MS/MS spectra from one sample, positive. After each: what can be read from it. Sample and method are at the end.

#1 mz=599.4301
121.1014[0.191] [C9H13+],119.0858[0.153] [C9H11+],109.1015[0.173] [C8H13+],107.0859[0.200] [C8H11+],105.0702[0.264] [C8H9+],95.0860[0.483] [C7H11+],95.0496[0.168] [C6H7O+],93.0704[0.454] [C7H9+],
91.0547[0.375] [C7H7+],81.0705[0.816] [C6H9+],79.0548[0.573] [C6H7+],69.0705[0.238] [C5H9+],67.0549[1.000] [C5H7+],55.0549[0.290] [C4H7+]
What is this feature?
Tentative composition C35H60NaO6+. This spectrum alone may not be enough to confirm it. (p = 0.58). Retention 946 s.
Chance of each structure for C35H60O6 [M+Na]+: Daucosterol, CCC(CCC(C)C1CCC2C3CC=C4CC(OC5OC(CO)C(O)C(O)C5O)CCC4(C)C3CCC12C)C(C)C 0.14 | other 0.86

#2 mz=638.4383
497.4201[1.000] [C30H57O5+ loss of C2H8NO4P],241.1798[0.583] [C14H25O3+],239.2367[0.225],167.1431[0.396] [C11H19O+],149.1326[0.598] [C11H17+],109.1015[0.217] [C8H13+],95.0860[0.337] [C7H11+],83.0861[0.466] [C6H11+],
81.0705[0.490] [C6H9+],71.0862[0.348] [C5H11+],69.0705[0.511] [C5H9+],67.0549[0.357] [C5H7+],57.0706[0.519] [C4H9+],55.0549[0.587] [C4H7+]
What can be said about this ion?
A weak lead: PE 27:0;O, C32H64NO9P, [M+H]+. (p = 0.51). Retention 946 s.

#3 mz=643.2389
643.2374[0.100] [precursor],583.2191[1.000] [C32H31N4O7+ loss of C2H4O2],555.2242[0.413] [C31H31N4O6+ loss of C3H4O3],496.1693[0.310] [C32H22N3O3+ loss of C2H13NO6],481.1505[0.123],467.1714[0.194],453.1553[0.149] [C25H25O8+ loss of C9H10N4O],441.1924[0.175],
439.1403[0.167],426.1684[0.142] [C22H24N3O6+],425.1605[0.252] [C24H25O7+],424.1527[0.115] [C22H22N3O6+],411.1452[0.131],410.1365[0.142] [C21H20N3O6+]
Which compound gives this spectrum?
Tentative composition C34H35N4O9+. This scan alone may not settle the call. (p = 0.79). Retention 991 s.

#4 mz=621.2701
621.2709[0.946] [precursor],593.2766[0.400] [C35H37N4O5+ loss of CO],561.2499[1.000] [C34H33N4O4+ loss of C2H4O2],533.2558[0.267] [C33H33N4O3+ loss of C3H4O3],445.2009[0.135],431.1869[0.236],419.2227[0.143] [C27H31O4+],417.2069[0.127] [C27H29O4+],
417.1705[0.190] [C26H25O5+],405.2079[0.106],403.1918[0.145],401.1755[0.128] [C26H25O4+],389.1757[0.123] [C25H25O4+],387.1599[0.153] [C25H23O4+]
Annotation?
Likely formula C36H36N4O6 ([M+H]+, ion C36H37N4O6+). Class: Tetrapyrroles and derivatives. (p = 0.77). Retention 991 s.

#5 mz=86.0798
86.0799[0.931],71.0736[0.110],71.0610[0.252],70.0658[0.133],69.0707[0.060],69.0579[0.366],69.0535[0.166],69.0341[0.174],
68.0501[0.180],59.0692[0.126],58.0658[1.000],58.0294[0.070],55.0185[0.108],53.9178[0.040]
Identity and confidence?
Precursor loses NH3 to 69.0535. No confident formula. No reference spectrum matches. Retention 996 s.

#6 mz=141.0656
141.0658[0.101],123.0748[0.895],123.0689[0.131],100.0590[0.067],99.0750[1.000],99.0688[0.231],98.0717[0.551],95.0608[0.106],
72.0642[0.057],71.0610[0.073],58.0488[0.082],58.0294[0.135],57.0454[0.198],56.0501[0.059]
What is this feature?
Likely formula C6H8N2O2 ([M+H]+, ion C6H9N2O2+). Some main peaks are unassigned, so the spectrum may be mixed. Retention 1057 s.

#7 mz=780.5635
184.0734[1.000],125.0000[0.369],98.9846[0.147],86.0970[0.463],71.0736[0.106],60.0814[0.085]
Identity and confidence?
Fragments with one fitting formula: 86.0970 C5H12N+, 60.0814 C3H10N+. No confident formula. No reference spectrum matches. Retention 1064 s.

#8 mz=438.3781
239.1491[0.211] [C10H23O6+ loss of C13H29N],217.1414[0.094],195.1231[0.061] [C8H19O5+],177.1124[0.087],133.0861[0.698],89.0602[1.000],71.0861[0.030],57.0706[0.062] [C4H9+]
Identity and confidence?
Likely formula C23H48O6 ([M+NH4]+, ion C23H52NO6+). Class: Organooxygen compounds. (p = 0.89). Retention 1125 s.
Chance of each structure for C23H48O6 [M+NH4]+: 2-[2-[2-[2-(2-tridecoxyethoxy)ethoxy]ethoxy]ethoxy]ethanol, CCCCCCCCCCCCCOCCOCCOCCOCCOCCO 0.13 | CCCCCCCCCCCC(C)OCCOCCOCCOCCOCCO (in silico) 0.08 | CCCCCCCC(CCCCC)OCCOCCOCCOCCOCCO 0.03 | other 0.76

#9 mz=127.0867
127.0867[0.579] [precursor],99.0557[0.195] [C4H7N2O+ loss of C2H4],97.0765[1.000] [C5H9N2+ loss of CH2O],86.0606[0.235] [C4H8NO+ loss of C2H3N],85.0766[0.487] [C4H9N2+ loss of C2H2O],84.0814[0.245] [C5H10N+ loss of HNCO],83.0610[0.268] [C4H7N2+ loss of C2H4O],81.0453[0.328] [C4H5N2+ loss of C2H6O],
70.0657[0.218] [C4H8N+ loss of C2H3NO],69.0535[0.187],68.0501[0.369] [C4H6N+ loss of C2H5NO],59.0611[0.192] [C2H7N2+ loss of C4H4O],58.0658[0.296] [C3H8N+ loss of C3H3NO],56.0502[0.313] [C3H6N+ loss of C3H5NO]
What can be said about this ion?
Likely formula C6H10N2O ([M+H]+, ion C6H11N2O+). (p = 0.81). Retention 1261 s.

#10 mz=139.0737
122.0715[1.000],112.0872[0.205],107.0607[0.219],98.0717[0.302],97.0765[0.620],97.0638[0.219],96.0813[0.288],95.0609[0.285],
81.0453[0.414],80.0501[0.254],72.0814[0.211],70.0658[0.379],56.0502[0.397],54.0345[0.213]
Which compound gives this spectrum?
Precursor loses C2H2O to 97.0638. Fragments with one fitting formula: 122.0715 C6H8N3+, 107.0607 C6H7N2+, 98.0717 C4H8N3+, 97.0765 C5H9N2+, 95.0609 C5H7N2+, 81.0453 C4H5N2+, 80.0501 C5H6N+, 72.0814 C4H10N+, 70.0658 C4H8N+. No confident formula. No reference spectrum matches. Retention 1279 s.

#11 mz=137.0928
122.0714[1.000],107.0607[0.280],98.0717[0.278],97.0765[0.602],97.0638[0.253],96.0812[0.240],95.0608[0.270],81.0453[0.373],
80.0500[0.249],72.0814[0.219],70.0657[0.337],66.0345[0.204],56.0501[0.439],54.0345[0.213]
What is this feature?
Fragments with one fitting formula: 72.0814 C4H10N+, 70.0657 C4H8N+. No confident formula. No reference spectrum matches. Retention 1294 s.

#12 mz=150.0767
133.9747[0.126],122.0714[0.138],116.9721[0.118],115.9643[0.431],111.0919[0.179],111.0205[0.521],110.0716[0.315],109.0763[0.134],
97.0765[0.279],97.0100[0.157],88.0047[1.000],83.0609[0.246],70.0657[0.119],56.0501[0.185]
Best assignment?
Fragments with one fitting formula: 122.0714 C6H8N3+, 111.0919 C6H11N2+, 97.0765 C5H9N2+, 83.0609 C4H7N2+, 70.0657 C4H8N+, 56.0501 C3H6N+. No confident formula. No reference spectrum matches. Retention 1346 s.

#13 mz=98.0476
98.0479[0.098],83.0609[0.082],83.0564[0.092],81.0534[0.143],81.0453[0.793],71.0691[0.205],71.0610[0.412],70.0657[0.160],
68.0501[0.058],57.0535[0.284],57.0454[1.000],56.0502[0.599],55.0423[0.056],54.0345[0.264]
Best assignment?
Fragments with one fitting formula: 81.0453 C4H5N2+, 68.0501 C4H6N+, 57.0454 C2H5N2+, 56.0502 C3H6N+, 54.0345 C3H4N+. No confident formula. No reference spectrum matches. Retention 1360 s.

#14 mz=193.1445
193.1448[0.680] [precursor],155.0814[0.256],151.0978[0.307] [C7H11N4+ loss of C3H6],134.0713[0.320] [C7H8N3+ loss of C3H9N],122.0714[1.000] [C6H8N3+ loss of C4H9N],110.0716[0.372] [C5H8N3+ loss of C5H9N],109.0763[0.211] [C6H9N2+ loss of C4H8N2],97.0765[0.375] [C5H9N2+ loss of C5H8N2],
95.0608[0.334] [C5H7N2+ loss of C5H10N2],83.0609[0.257] [C4H7N2+ loss of C6H10N2],81.0453[0.471] [C4H5N2+ loss of C6H12N2],70.0657[0.262] [C4H8N+ loss of C6H9N3],68.0501[0.286] [C4H6N+ loss of C6H11N3],56.0501[0.206] [C3H6N+ loss of C7H11N3]
What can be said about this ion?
Tentative composition C10H17N4+. This spectrum alone may not be enough to confirm it. (p = 0.67). Retention 1369 s.

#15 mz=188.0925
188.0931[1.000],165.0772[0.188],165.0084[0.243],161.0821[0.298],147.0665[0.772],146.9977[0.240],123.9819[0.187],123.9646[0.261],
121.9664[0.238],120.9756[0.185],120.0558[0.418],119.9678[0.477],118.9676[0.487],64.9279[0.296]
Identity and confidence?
The ion is C9H10N5+. This scan alone may not settle the call. Some main peaks are unassigned, so the spectrum may be mixed. Retention 1394 s.

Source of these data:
Sample origin: Arabidopsis thaliana
Mass spectrometer: Q Exactive
Treatment: wounding
Time: 3 h after wounding
Method: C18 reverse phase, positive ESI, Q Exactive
Extract: methanol-water (1:1)
Material: leaves
Genotype: sulfotransferase 2a mutant
Setting: ambient light
Project: Athaliana WT mutant 0-6h positive mode
